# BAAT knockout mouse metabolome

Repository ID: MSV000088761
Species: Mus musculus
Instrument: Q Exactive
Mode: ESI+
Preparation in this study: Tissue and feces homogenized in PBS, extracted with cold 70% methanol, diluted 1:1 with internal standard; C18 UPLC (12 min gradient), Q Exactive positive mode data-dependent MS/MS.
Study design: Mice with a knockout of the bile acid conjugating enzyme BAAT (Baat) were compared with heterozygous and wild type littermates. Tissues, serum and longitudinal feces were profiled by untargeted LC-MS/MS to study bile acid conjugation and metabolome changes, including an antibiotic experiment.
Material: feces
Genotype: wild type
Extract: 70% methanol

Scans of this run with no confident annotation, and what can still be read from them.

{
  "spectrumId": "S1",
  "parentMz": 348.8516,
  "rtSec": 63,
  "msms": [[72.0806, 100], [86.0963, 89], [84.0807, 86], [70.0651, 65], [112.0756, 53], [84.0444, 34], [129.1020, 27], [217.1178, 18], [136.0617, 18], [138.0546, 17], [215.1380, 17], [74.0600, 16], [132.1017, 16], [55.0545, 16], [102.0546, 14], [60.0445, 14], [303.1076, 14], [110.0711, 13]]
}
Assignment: Fragments with one fitting formula: 138.0546 C7H8NO2+, 136.0617 C5H6N5+, 132.1017 C6H14NO2+, 129.1020 C6H13N2O+, 112.0756 C6H10NO+, 110.0711 C5H8N3+, 102.0546 C4H8NO2+, 86.0963 C5H12N+, 84.0807 C5H10N+, 84.0444 C4H6NO+, 74.0600 C3H8NO+, 72.0806 C4H10N+, 70.0651 C4H8N+, 60.0445 C2H6NO+, 55.0545 C4H7+. Commonly read as 136.0617 (protonated adenine), 86.0963 (leucine or isoleucine immonium), 84.0807 (lysine or pipecolate immonium), though other structures fit.

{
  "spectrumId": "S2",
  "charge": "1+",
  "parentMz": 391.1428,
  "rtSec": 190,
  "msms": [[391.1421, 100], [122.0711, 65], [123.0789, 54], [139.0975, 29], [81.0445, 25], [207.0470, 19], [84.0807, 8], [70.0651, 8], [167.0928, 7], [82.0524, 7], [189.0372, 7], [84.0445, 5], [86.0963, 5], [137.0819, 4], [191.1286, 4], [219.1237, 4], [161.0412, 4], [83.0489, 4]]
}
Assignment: Tentative formulas, best first: C18H23N4O4S+ (100% of fragment height). If right, neutral C18H22N4O4S, [M+H]+. Under C18H23N4O4S+: main product ions: 219.1237 C11H15N4O+, 207.0470 C11H11O2S+, 191.1286 C10H15N4+, 189.0372 C11H9OS+, 167.0928 C7H11N4O+, 161.0412 C10H9S+, 139.0975 C6H11N4+, 137.0819 C6H9N4+, 122.0711 C6H8N3+, 86.0963 C5H12N+, 84.0807 C5H10N+, 84.0445 C4H6NO+, 81.0445 C4H5N2+, 70.0651 C4H8N+.

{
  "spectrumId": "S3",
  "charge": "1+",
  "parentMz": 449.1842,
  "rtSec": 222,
  "msms": [[122.0711, 100, "C6H8N3+"], [417.1581, 73, "C20H25N4O4S+ loss of CH4O"], [81.0445, 17, "C4H5N2+"], [70.0650, 14, "C4H8N+"], [123.0790, 13, "C6H9N3+•"], [449.1854, 10, "C21H29N4O5S+ (precursor)"], [86.0961, 8, "C5H12N+"], [139.0976, 8, "C6H11N4+"], [251.0728, 5, "C13H15O3S+"], [72.0806, 4, "C4H10N+"], [218.0938, 4]]
}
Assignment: Tentative composition C21H29N4O5S+.

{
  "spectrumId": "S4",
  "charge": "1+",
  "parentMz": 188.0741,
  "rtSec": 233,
  "msms": [[188.0736, 100, "C8H14NO2S+ (precursor)"], [84.0807, 97, "C5H10N+"], [142.0684, 60, "C7H12NS+ loss of CH2O2"], [58.9952, 38, "C2H3S+"], [86.9899, 28, "C3H3OS+"], [57.0700, 20, "C4H9+"], [86.0057, 20, "C3H4NS+"], [105.0008, 20, "C3H5O2S+ loss of C5H9N"], [146.0596, 19], [118.0650, 7, "C8H8N+ loss of H6O2S"], [170.0601, 6], [100.0211, 5, "C4H6NS+ loss of C4H8O2"], [72.0806, 5, "C4H10N+"], [95.0851, 4, "C7H11+ loss of CH3NO2S"], [142.1225, 4], [160.0749, 4], [124.0833, 4], [175.7993, 4]]
}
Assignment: C8H14NO2S+; most likely C8H13NO2S as [M+H]+. No structure assigned.
Ranked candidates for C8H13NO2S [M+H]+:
- 2-butan-2-yl-4,5-dihydro-1,3-thiazole-4-carboxylic acid, CCC(C)C1=NC(C(=O)O)CS1 (34%)
- CCCCC1=NC(C(=O)O)CS1 (in silico) (11%)
- other (55%)

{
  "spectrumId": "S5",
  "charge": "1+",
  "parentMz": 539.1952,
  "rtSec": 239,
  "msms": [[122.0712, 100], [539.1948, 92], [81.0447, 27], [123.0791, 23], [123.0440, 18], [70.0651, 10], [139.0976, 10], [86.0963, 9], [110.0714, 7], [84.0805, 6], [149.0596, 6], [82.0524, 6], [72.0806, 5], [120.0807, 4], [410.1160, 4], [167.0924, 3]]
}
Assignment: Fragments with one fitting formula: 139.0976 C6H11N4+, 123.0440 C7H7O2+, 122.0712 C6H8N3+, 110.0714 C5H8N3+, 86.0963 C5H12N+, 84.0805 C5H10N+, 81.0447 C4H5N2+, 72.0806 C4H10N+, 70.0651 C4H8N+.

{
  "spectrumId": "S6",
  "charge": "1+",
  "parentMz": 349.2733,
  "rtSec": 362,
  "msms": [[349.2726, 100, "C22H37O3+ (precursor)"], [123.0803, 50, "C8H11O+"], [179.1429, 43, "C12H19O+"], [109.0646, 13, "C7H9O+"], [95.0853, 10, "C7H11+"], [67.0542, 10, "C5H7+"], [293.2109, 10, "C18H29O3+ loss of C4H8"], [55.0543, 9, "C4H7+"], [81.0696, 8, "C6H9+"], [69.0698, 8, "C5H9+"], [109.1009, 7, "C8H13+"], [93.0697, 6, "C7H9+"], [173.1167, 6, "C9H17O3+"], [79.0541, 5, "C6H7+"], [121.1009, 5, "C9H13+"], [107.0854, 5, "C8H11+"], [57.0700, 5, "C4H9+"], [331.2625, 5, "C22H35O2+ loss of H2O"]]
}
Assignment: [M+H]+ of C22H36O3; a weak lead is 12,15-Epoxy-13,14-dimethyleicosa-10,12,14-trienoic acid, CCCCCc1oc(C=CCCCCCCCCC(=O)O)c(C)c1C or something close to it.
Ranked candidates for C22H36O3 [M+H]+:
- 12,15-Epoxy-13,14-dimethyleicosa-10,12,14-trienoic acid, CCCCCc1oc(C=CCCCCCCCCC(=O)O)c(C)c1C (53%)
- other (47%)

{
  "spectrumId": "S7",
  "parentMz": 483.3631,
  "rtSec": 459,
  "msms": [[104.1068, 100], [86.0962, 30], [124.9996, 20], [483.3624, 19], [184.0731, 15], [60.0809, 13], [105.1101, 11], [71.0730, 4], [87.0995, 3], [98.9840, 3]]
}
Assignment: Likely the lipid LPC O-16:0 (C24H52NO6P, [M+H]+). What was isolated is the M+1 isotope of that ion.

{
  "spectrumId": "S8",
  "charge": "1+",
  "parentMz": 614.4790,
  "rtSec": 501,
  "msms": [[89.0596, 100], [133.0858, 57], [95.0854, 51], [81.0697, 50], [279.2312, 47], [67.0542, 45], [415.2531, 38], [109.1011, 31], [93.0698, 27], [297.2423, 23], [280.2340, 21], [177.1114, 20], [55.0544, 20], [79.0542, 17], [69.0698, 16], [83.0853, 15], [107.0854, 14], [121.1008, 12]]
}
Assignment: Fragments with one fitting formula: 133.0858 C6H13O3+, 121.1008 C9H13+, 109.1011 C8H13+, 107.0854 C8H11+, 95.0854 C7H11+, 93.0698 C7H9+, 89.0596 C4H9O2+, 83.0853 C6H11+, 81.0697 C6H9+, 79.0542 C6H7+, 69.0698 C5H9+, 67.0542 C5H7+, 55.0544 C4H7+. Commonly read as 133.0858 (polyethylene glycol unit), 89.0596 (polyethylene glycol unit), though other structures fit.
